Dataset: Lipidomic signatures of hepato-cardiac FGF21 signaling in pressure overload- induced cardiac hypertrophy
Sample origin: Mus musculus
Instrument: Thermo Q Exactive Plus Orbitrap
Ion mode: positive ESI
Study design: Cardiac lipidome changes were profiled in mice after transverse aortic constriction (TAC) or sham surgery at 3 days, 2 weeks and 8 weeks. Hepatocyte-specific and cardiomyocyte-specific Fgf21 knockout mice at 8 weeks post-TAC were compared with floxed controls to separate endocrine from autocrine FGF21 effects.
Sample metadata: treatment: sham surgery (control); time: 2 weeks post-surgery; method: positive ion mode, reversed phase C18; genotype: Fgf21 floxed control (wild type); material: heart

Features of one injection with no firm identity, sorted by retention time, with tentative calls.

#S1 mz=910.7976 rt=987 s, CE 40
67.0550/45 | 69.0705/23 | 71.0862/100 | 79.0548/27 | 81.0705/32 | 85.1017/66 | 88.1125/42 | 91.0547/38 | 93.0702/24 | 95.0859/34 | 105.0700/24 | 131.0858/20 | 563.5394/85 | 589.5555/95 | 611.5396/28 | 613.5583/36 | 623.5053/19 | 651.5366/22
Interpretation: Low-mass fragments fit 131.0858 C10H11+, 105.0700 C8H9+, 95.0859 C7H11+, 93.0702 C7H9+, 91.0547 C7H7+, 88.1125 C5H14N+, 85.1017 C6H13+, 81.0705 C6H9+, 79.0548 C6H7+, 71.0862 C5H11+, 69.0705 C5H9+, 67.0550 C5H7+. Often a marker: 91.0547 (benzyl or tropylium); isomers are possible. The spectrum may be mixed.

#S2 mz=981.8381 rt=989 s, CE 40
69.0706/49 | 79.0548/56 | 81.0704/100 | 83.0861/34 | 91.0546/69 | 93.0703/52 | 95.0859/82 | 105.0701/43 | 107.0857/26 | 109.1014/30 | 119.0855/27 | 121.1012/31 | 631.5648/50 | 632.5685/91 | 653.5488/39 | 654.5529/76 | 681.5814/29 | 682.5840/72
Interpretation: Low-mass fragments fit 121.1012 C9H13+, 119.0855 C9H11+, 109.1014 C8H13+, 107.0857 C8H11+, 105.0701 C8H9+, 95.0859 C7H11+, 93.0703 C7H9+, 91.0546 C7H7+, 83.0861 C6H11+, 81.0704 C6H9+, 79.0548 C6H7+, 69.0706 C5H9+. Often a marker: 91.0546 (benzyl or tropylium); isomers are possible. The spectrum may be mixed.

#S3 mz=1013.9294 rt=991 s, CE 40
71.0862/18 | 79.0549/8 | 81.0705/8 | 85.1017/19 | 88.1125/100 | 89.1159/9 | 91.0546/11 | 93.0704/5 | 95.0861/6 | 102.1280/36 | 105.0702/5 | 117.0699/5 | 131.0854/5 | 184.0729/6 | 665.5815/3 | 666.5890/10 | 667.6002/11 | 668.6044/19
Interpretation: Ion formula C65H122NO6+; adduct and structure open. Class: Glycerolipids. What was isolated is the M+1 isotope of that ion. Estimated probability 0.90. The spectrum may be mixed.

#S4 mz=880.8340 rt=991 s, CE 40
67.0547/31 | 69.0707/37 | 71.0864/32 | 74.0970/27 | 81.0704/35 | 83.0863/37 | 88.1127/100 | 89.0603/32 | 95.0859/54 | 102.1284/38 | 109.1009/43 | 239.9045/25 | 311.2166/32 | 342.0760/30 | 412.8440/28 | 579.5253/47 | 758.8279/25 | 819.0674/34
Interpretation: Ion formula probably C55H110NO6+. Estimated probability 0.74.
Assigned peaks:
  109.1009 C8H13+
  95.0859 C7H11+
  83.0863 C6H11+
  81.0704 C6H9+
  71.0864 C5H11+
  69.0707 C5H9+
  67.0547 C5H7+

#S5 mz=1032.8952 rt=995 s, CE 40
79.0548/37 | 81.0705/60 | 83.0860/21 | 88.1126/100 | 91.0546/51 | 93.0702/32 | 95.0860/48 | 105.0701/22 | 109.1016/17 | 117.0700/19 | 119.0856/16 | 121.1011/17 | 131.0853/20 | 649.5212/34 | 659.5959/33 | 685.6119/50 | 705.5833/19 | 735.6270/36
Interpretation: Ion formula probably C67H118NO6+. Estimated probability 0.89.
Assigned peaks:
  735.6270 C49H83O4+
  705.5833 C47H77O4+
  685.6119 C45H81O4+
  659.5959 C43H79O4+
  649.5212 C43H69O4+
  131.0853 C10H11+
  121.1011 C9H13+
  119.0856 C9H11+
  117.0700 C9H9+
  109.1016 C8H13+
  105.0701 C8H9+
  95.0860 C7H11+
  93.0702 C7H9+
  91.0546 C7H7+
  83.0860 C6H11+
  81.0705 C6H9+
  79.0548 C6H7+

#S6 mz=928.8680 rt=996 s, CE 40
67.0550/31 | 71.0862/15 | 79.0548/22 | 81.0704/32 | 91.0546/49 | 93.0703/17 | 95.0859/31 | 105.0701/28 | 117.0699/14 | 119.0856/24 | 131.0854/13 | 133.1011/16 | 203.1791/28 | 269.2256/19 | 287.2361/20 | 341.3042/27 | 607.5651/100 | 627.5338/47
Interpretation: Ion formula probably C60H114NO5+. This ion alone may not settle the call. Estimated probability 0.72. The spectrum may be mixed.
Assigned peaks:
  607.5651 C39H75O4+
  341.3042 C21H41O3+
  287.2361 C20H31O+
  269.2256 C20H29+
  203.1791 C15H23+
  133.1011 C10H13+
  131.0854 C10H11+
  119.0856 C9H11+
  117.0699 C9H9+
  105.0701 C8H9+
  95.0859 C7H11+
  93.0703 C7H9+
  91.0546 C7H7+
  81.0704 C6H9+
  79.0548 C6H7+
  71.0862 C5H11+
  67.0550 C5H7+

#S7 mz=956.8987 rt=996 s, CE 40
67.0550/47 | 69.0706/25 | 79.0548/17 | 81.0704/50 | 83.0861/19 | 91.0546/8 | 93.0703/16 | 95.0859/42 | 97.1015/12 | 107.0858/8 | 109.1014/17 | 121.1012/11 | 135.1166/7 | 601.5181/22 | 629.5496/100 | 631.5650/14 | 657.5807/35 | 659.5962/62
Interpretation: Ion formula probably C62H118NO5+. This ion alone may not settle the call. Estimated probability 0.72. The spectrum may be mixed.
Assigned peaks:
  659.5962 C43H79O4+
  657.5807 C43H77O4+
  631.5650 C41H75O4+
  629.5496 C41H73O4+
  601.5181 C39H69O4+
  135.1166 C10H15+
  121.1012 C9H13+
  109.1014 C8H13+
  107.0858 C8H11+
  97.1015 C7H13+
  95.0859 C7H11+
  93.0703 C7H9+
  91.0546 C7H7+
  83.0861 C6H11+
  81.0704 C6H9+
  79.0548 C6H7+
  69.0706 C5H9+
  67.0550 C5H7+

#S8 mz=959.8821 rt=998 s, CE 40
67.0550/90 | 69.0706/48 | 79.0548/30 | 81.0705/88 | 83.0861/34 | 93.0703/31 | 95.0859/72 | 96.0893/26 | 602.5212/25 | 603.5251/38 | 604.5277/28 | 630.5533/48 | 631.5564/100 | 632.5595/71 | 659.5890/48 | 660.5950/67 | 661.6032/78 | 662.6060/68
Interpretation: Ion formula C61H116NO6+; adduct and structure open. Class: Glycerolipids. What was isolated is the M+1 isotope of that ion. Estimated probability 0.97.
